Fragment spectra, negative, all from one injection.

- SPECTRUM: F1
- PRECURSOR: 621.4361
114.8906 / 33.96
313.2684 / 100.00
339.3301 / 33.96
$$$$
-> Composition C36H61O8-; not identified further. This scan alone may not settle the call. Some main peaks are unassigned, so the spectrum may be mixed. Elutes at 206 s. CE 20.

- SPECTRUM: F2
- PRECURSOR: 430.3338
147.0408 / 100.00
164.0727 / 73.24 "C9H10NO2-"
165.0713 / 18.02 "C13H9-"
166.0781 / 19.82
282.2823 / 71.19 "C18H36NO-"
284.2817 / 21.62
430.3344 / 18.92 "C27H44NO3- precursor"
$$$$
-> Composition C27H44NO3-; not identified further. Confidence 1.00. Elutes at 192 s. CE 20.

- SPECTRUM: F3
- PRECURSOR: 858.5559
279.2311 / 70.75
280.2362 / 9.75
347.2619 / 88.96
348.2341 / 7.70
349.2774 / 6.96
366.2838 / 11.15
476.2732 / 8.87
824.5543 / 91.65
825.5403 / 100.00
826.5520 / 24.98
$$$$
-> Ion formula probably C45H81NO12P-. This scan alone may not settle the call. Elutes at 185 s. CE 20.

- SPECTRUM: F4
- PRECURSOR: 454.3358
103.0584 / 29.32
107.0939 / 4.33
147.0460 / 44.12 "C9H7O2-"
164.0708 / 100.00 "C9H10NO2-"
306.2740 / 9.00
307.2855 / 8.00
332.3049 / 20.17
398.8730 / 3.67
413.3451 / 7.17
454.3311 / 36.84 "C29H44NO3- precursor"
$$$$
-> Ion formula probably C29H44NO3-. Confidence 0.68. Elutes at 176 s. CE 20.

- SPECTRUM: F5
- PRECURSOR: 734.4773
196.0327 / 1.11
216.9908 / 1.14
275.1962 / 1.73
277.2190 / 100.00 "C18H29O2-"
278.2208 / 15.22
279.1939 / 1.16
306.0959 / 1.11
456.2206 / 1.26
474.2678 / 2.32
734.4772 / 24.23 "C41H69NO8P- precursor"
$$$$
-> Likely the lipid PE 36:6 (C41H70NO8P, [M-H]-). Confidence 0.87. Elutes at 220 s. CE 20.

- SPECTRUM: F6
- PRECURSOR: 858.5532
279.2349 / 83.35 "C18H31O2-"
280.2357 / 6.79
347.2601 / 65.77 "C22H35O3-"
348.2651 / 28.61
365.2874 / 19.40
366.2742 / 5.23 "C18H41NO4P-"
824.5479 / 100.00
825.5532 / 50.83
826.5563 / 12.08
858.5410 / 12.49 "C45H81NO12P- precursor"
$$$$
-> Ion formula probably C45H81NO12P-. This scan alone may not settle the call. Confidence 0.76. Elutes at 186 s. CE 20.

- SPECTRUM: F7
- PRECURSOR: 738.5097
152.9944 / 10.35 "C3H6O5P-"
255.2315 / 2.69
277.1249 / 1.00
279.2321 / 100.00 "C18H31O2-"
280.2366 / 14.64
281.2443 / 4.62
458.2822 / 1.25
512.8680 / 2.62
738.5037 / 38.11 "C41H73NO8P- precursor"
$$$$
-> Likely formula C41H74NO8P ([M-H]-, ion C41H73NO8P-). Likely class: Glycerophospholipids. Confidence 0.99. Elutes at 209 s. CE 20.

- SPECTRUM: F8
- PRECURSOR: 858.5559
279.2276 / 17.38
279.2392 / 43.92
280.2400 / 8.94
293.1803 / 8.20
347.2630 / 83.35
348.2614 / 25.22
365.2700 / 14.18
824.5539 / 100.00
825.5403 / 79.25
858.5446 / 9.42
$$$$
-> Ion formula probably C45H81NO12P-. This scan alone may not settle the call. Elutes at 185 s. CE 20.

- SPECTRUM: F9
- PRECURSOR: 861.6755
279.2322 / 11.02
280.2550 / 21.19
348.2651 / 9.75
367.2814 / 10.60 "C17H39N2O6-"
430.3394 / 100.00
431.3362 / 69.48
459.2709 / 8.05
704.2847 / 8.90
826.5330 / 48.73
$$$$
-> [2M-H]- of C27H45NO3; probably N-Stearoyl phenylalanine, CCCCCCCCCCCCCCCCCC(=O)NC(Cc1ccccc1)C(=O)O or a near isomer. This ion alone may not settle the call. Confidence 0.73. Elutes at 189 s. CE 20.

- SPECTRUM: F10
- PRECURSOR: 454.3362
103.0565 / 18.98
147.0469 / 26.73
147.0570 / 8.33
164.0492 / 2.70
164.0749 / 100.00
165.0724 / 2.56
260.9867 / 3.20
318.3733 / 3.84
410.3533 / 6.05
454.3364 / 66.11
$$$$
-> Ion formula probably C29H44NO3-. Elutes at 175 s. CE 20.

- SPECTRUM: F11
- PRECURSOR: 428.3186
99.9481 / 8.15
103.0508 / 10.35
147.0450 / 60.84 "C9H7O2-"
147.0744 / 7.06
149.0502 / 8.00
164.0728 / 100.00 "C9H10NO2-"
165.0695 / 16.46 "C13H9-"
264.9690 / 7.21
280.2632 / 31.20 "C18H34NO-"
428.3156 / 69.73 "C27H42NO3- precursor"
$$$$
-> Composition C27H42NO3-; not identified further. This scan alone may not settle the call. Confidence 0.96. Elutes at 171 s. CE 20.

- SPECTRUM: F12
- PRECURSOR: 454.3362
103.0584 / 5.13
147.0462 / 16.78 "C9H7O2-"
148.0510 / 4.73
164.0721 / 100.00 "C9H10NO2-"
306.2156 / 2.81
306.2975 / 3.61
318.2848 / 4.73
393.3214 / 2.49
410.3604 / 8.26
454.3365 / 28.15 "C29H44NO3- precursor"
$$$$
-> Ion formula probably C29H44NO3-. Confidence 0.68. Elutes at 175 s. CE 20.

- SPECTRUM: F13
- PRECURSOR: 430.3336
103.0536 / 12.67 "C8H7-"
118.0614 / 7.33
147.0440 / 49.66 "C9H7O2-"
149.0542 / 3.98
152.9926 / 2.72
164.0734 / 100.00 "C9H10NO2-"
165.0735 / 6.49
282.2856 / 10.41
294.2686 / 5.13
430.3396 / 30.42
$$$$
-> [M-H]- of C27H45NO3; probably N-Stearoyl phenylalanine, CCCCCCCCCCCCCCCCCC(=O)NC(Cc1ccccc1)C(=O)O or a near isomer. Confidence 0.76. Elutes at 190 s. CE 20.
Structure candidates for C27H45NO3 [M-H]-, most likely first: 0.76 N-Stearoyl phenylalanine, CCCCCCCCCCCCCCCCCC(=O)NC(Cc1ccccc1)C(=O)O | 0.24 none of these

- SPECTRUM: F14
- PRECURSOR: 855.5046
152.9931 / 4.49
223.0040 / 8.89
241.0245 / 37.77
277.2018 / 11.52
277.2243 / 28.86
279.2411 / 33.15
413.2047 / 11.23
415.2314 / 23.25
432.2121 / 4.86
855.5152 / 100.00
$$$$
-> Ion formula probably C45H76O13P-. Elutes at 207 s. CE 20.

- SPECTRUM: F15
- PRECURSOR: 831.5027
152.9936 / 10.24
223.0042 / 4.69
241.0102 / 19.04 "C6H10O8P-"
255.2316 / 27.15 "C16H31O2-"
277.2134 / 45.61
278.2270 / 3.78
391.2216 / 9.42
392.2337 / 5.23
553.2795 / 9.22 "C25H46O11P-"
831.5007 / 100.00 "C43H76O13P- precursor"
$$$$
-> Composition C43H76O13P-; not identified further. Confidence 0.99. Elutes at 217 s. CE 20.

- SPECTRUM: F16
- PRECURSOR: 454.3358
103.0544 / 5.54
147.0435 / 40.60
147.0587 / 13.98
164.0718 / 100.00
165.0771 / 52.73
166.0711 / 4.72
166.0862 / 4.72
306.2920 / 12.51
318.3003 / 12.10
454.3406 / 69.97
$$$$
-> Ranked ion formulas (unconfirmed): C22H49NO6P- (96% of fragment height). Elutes at 176 s. CE 20.

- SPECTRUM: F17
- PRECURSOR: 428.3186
103.0555 / 9.80 "C8H7-"
147.0441 / 33.33 "C9H7O2-"
147.1374 / 14.48 "C8H19O2-"
164.0701 / 100.00 "C9H10NO2-"
165.0755 / 6.87
281.2690 / 35.67
292.2581 / 11.69
293.2673 / 7.02
306.2763 / 13.75
428.3196 / 58.59 "C27H42NO3- precursor"
$$$$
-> Likely formula C27H43NO3 ([M-H]-, ion C27H42NO3-). This scan alone may not settle the call. Confidence 0.71. Elutes at 170 s. CE 20.

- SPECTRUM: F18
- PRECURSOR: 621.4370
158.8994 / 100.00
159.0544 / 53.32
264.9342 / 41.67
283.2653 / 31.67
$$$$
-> Ion formula probably C36H61O8-. This scan alone may not settle the call. Some main peaks are unassigned, so the spectrum may be mixed. Elutes at 202 s. CE 20.

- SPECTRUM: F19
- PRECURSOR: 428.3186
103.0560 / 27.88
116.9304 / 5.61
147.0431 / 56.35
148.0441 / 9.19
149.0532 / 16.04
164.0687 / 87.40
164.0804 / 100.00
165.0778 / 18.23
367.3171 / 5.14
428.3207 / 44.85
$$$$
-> Ion formula probably C27H42NO3-. Some main peaks are unassigned, so the spectrum may be mixed. Elutes at 170 s. CE 20.

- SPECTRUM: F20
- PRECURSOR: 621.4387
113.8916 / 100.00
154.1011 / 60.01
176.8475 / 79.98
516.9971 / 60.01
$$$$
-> Ion formula probably C36H61O8-. This scan alone may not settle the call. Some main peaks are unassigned, so the spectrum may be mixed. Elutes at 204 s. CE 20.

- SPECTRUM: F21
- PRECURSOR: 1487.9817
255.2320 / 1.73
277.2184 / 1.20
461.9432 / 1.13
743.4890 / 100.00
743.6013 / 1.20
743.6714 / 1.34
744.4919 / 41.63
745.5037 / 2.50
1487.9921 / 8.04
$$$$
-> Composition C80H145O20P2-; not identified further. This ion alone may not settle the call. Some main peaks are unassigned, so the spectrum may be mixed. Elutes at 219 s. CE 20.

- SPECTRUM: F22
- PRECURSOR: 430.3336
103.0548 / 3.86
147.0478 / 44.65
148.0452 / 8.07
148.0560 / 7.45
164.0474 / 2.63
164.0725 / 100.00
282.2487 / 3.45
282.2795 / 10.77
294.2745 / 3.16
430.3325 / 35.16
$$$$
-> Ranked ion formulas (unconfirmed): C24H48NO3S- (82% of fragment height). Elutes at 190 s. CE 20.

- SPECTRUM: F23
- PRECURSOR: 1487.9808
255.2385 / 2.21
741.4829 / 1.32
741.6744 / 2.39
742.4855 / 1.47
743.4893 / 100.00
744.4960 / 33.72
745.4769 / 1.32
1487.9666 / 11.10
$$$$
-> Composition C80H145O20P2-; not identified further. This ion alone may not settle the call. Some main peaks are unassigned, so the spectrum may be mixed. Elutes at 221 s. CE 20.

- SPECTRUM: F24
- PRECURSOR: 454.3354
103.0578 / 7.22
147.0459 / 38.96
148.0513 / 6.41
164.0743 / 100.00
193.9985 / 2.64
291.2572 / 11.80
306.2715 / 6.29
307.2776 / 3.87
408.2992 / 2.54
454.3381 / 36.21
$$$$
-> Ion formula probably C29H44NO3-. Some main peaks are unassigned, so the spectrum may be mixed. Elutes at 176 s. CE 20.

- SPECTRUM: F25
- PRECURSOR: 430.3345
103.0529 / 17.59
147.0457 / 55.37 "C9H7O2-"
148.0459 / 25.95
164.0731 / 100.00 "C9H10NO2-"
165.0741 / 13.40
282.2837 / 38.87 "C18H36NO-"
283.2796 / 26.49
294.2833 / 4.04 "C19H36NO-"
295.2779 / 2.53
430.3405 / 40.75
$$$$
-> [M-H]- of C27H45NO3; probably N-Stearoyl phenylalanine, CCCCCCCCCCCCCCCCCC(=O)NC(Cc1ccccc1)C(=O)O or a near isomer. Likely class: Carboxylic acids and derivatives. Confidence 0.76. Elutes at 187 s. CE 20.
Structure candidates for C27H45NO3 [M-H]-, most likely first: 0.76 N-Stearoyl phenylalanine, CCCCCCCCCCCCCCCCCC(=O)NC(Cc1ccccc1)C(=O)O | 0.24 none of these

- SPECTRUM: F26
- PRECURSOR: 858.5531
194.0234 / 4.98
279.2363 / 81.54 "C18H31O2-"
347.2407 / 23.03
347.2606 / 90.82 "C22H35O3-"
348.2588 / 5.75
349.2591 / 7.13 "C18H37O6-"
365.2763 / 18.54
824.5463 / 100.00
825.5549 / 66.89
826.5458 / 22.99
$$$$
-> Ion formula probably C45H81NO12P-. This scan alone may not settle the call. Confidence 0.76. Elutes at 187 s. CE 20.

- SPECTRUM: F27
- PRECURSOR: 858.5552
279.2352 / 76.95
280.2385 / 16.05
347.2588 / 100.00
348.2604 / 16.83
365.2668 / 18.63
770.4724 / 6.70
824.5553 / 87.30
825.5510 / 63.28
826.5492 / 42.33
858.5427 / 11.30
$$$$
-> Ion formula probably C45H81NO12P-. This scan alone may not settle the call. Elutes at 186 s. CE 20.

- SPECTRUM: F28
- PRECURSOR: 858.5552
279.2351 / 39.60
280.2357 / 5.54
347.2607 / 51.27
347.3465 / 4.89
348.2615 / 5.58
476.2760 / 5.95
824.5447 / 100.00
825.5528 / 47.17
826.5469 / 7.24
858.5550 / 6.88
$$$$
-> Ion formula probably C45H81NO12P-. This scan alone may not settle the call. Elutes at 186 s. CE 20.

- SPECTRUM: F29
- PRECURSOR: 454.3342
103.0514 / 17.71
147.0428 / 46.85
164.0715 / 100.00 "C9H10NO2-"
180.1458 / 8.07
289.2567 / 5.91 "C20H33O-"
307.2702 / 4.72
318.2906 / 43.12
454.3384 / 72.46 "C29H44NO3- precursor"
$$$$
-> Ion formula probably C29H44NO3-. Confidence 0.61. Elutes at 177 s. CE 20.

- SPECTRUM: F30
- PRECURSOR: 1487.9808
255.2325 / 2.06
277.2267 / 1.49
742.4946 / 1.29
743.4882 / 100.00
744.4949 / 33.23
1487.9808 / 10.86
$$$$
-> Ion formula probably C80H145O20P2-. This ion alone may not settle the call. Some main peaks are unassigned, so the spectrum may be mixed. Elutes at 220 s. CE 20.

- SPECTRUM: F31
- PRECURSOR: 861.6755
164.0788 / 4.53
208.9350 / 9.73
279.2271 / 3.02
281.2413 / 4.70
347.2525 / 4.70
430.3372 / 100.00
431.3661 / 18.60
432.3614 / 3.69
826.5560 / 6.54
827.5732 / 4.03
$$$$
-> [2M-H]- of C27H45NO3; probably N-Stearoyl phenylalanine, CCCCCCCCCCCCCCCCCC(=O)NC(Cc1ccccc1)C(=O)O or a near isomer. Likely class: Carboxylic acids and derivatives. This ion alone may not settle the call. Confidence 0.73. Elutes at 188 s. CE 20.

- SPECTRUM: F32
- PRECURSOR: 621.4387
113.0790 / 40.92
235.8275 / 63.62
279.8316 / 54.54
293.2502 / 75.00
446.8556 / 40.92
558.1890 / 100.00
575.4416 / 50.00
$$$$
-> Ion formula probably C36H61O8-. This scan alone may not settle the call. Some main peaks are unassigned, so the spectrum may be mixed. Elutes at 201 s. CE 20.

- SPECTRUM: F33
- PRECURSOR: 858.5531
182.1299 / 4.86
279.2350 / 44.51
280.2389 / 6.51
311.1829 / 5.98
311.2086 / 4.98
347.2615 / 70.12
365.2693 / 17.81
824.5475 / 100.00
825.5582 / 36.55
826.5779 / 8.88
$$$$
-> Ion formula probably C45H81NO12P-. This scan alone may not settle the call. Elutes at 187 s. CE 20.

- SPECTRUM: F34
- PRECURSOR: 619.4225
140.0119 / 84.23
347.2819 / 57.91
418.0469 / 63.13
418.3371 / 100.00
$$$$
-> Composition C36H59O8-; not identified further. This scan alone may not settle the call. Some main peaks are unassigned, so the spectrum may be mixed. Elutes at 197 s. CE 20.

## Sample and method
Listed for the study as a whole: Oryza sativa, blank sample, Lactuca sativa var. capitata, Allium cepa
Acquired on: Waters Xevo G2 Q-Tof
Run details: organism: Lagenaria siceraria; growth med: soil (promix and vermiculite); tissue: leaf, stem
Data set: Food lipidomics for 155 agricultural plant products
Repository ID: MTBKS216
